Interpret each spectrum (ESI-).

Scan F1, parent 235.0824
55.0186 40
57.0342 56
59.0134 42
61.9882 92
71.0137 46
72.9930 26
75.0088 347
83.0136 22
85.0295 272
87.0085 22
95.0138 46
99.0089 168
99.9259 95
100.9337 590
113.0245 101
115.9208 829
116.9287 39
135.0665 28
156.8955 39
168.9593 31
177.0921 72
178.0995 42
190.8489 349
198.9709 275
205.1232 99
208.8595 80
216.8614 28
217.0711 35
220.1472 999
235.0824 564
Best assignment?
C9H15O7-; most likely C9H16O7 as [M-H]-. No structure assigned. Some main peaks are unassigned, so the spectrum may be mixed. The spectrum may be mixed. It comes off at 324 s. CE 40.

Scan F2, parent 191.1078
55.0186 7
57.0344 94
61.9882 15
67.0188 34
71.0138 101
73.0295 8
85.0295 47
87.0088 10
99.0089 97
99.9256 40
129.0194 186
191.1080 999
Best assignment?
C12H15O2-; most likely C12H16O2 as [M-H]-. No structure assigned. The spectrum may be mixed. It comes off at 324 s. CE 40.

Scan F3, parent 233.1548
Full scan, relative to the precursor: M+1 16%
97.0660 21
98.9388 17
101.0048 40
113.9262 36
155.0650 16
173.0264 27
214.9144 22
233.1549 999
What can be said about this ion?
Tentative composition C15H21O2-. This scan alone may not settle the call. It comes off at 325 s. CE 40.

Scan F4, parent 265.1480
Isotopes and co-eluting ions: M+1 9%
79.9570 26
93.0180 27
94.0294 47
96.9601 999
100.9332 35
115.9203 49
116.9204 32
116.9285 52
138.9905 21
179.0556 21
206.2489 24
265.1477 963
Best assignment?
Tentative composition C12H25O4S-. The call may need more than this one scan. It comes off at 325 s. CE 40.
Structure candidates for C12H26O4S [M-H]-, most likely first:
  0.40 Dodecyl sulfate, CCCCCCCCCCCCOS(=O)(=O)O
  0.60 other
Assigned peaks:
  96.9601 = HO4S-
  265.1477 = precursor

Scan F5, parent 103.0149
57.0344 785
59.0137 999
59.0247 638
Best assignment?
C2H3N2O3-; most likely C2H4N2O3 as [M-H]-. No structure assigned. The spectrum may be mixed. It comes off at 325 s. CE 40.

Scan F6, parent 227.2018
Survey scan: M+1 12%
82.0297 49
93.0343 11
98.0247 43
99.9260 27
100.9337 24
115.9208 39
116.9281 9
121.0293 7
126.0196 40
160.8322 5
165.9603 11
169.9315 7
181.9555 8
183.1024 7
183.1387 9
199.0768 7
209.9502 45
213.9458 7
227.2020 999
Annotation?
C14H27O2-; most likely C14H28O2 as [M-H]-. No structure assigned. It comes off at 325 s. CE 40.

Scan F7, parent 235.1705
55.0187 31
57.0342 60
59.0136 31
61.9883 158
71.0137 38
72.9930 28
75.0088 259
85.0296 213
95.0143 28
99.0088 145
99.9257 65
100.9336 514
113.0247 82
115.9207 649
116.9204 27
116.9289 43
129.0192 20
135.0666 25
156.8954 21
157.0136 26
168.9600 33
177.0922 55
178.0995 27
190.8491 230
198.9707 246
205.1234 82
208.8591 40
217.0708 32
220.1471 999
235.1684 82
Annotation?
The ion is C15H23O2-. Some main peaks are unassigned, so the spectrum may be mixed. The spectrum may be mixed. It comes off at 325 s. CE 40.

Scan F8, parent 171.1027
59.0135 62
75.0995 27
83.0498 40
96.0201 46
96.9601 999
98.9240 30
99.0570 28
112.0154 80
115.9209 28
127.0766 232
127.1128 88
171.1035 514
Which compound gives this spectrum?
Tentative composition C9H15O3-. The call may need more than this one scan. The spectrum may be mixed. It comes off at 325 s. CE 40.

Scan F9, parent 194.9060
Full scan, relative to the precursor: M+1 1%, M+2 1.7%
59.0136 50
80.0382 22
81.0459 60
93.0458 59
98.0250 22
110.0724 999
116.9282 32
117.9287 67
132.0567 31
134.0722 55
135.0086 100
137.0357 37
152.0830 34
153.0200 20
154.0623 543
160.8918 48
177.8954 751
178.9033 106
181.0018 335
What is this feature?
Unknown. It comes off at 326 s. CE 40.

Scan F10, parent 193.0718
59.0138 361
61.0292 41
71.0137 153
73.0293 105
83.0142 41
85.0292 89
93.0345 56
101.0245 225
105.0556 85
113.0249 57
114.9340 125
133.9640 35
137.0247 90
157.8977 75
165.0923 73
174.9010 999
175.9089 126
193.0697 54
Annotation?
The ion is C7H13O6-. The spectrum may be mixed. It comes off at 326 s. CE 40.

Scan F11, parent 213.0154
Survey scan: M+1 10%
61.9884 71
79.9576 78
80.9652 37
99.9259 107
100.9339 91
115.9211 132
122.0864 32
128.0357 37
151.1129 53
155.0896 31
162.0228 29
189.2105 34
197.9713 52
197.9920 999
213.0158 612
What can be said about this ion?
Ranked ion formulas (unconfirmed): C7H5N2O6- 0.76. Top candidate: [M-H]- of C7H6N2O6. It comes off at 326 s. CE 40.

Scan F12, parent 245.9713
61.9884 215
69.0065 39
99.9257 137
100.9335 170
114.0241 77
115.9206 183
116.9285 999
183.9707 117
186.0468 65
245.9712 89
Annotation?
Likely inorganic or metal-containing ion. It comes off at 326 s. CE 40.

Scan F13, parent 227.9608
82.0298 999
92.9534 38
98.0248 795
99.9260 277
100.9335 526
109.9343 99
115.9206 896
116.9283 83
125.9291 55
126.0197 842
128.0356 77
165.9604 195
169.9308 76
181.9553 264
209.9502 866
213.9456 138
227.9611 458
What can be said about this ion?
Likely inorganic or metal-containing ion. It comes off at 327 s. CE 40.

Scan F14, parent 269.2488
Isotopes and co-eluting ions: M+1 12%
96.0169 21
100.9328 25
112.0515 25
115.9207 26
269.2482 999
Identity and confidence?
Tentative composition C17H33O2-. It comes off at 327 s. CE 40.

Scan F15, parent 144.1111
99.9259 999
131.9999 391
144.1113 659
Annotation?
Tentative composition C8H15O2-. What was isolated is the M+1 isotope of that ion. The spectrum may be mixed. It comes off at 327 s. CE 40.

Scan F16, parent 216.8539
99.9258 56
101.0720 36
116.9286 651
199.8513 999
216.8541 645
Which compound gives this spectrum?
Likely inorganic or metal-containing ion. It comes off at 328 s. CE 40.

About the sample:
Mass spectrometer: Thermo Q Exactive HF-X Orbitrap
Run type: pooled QC
Method: negative ion data-dependent MS/MS
Sample: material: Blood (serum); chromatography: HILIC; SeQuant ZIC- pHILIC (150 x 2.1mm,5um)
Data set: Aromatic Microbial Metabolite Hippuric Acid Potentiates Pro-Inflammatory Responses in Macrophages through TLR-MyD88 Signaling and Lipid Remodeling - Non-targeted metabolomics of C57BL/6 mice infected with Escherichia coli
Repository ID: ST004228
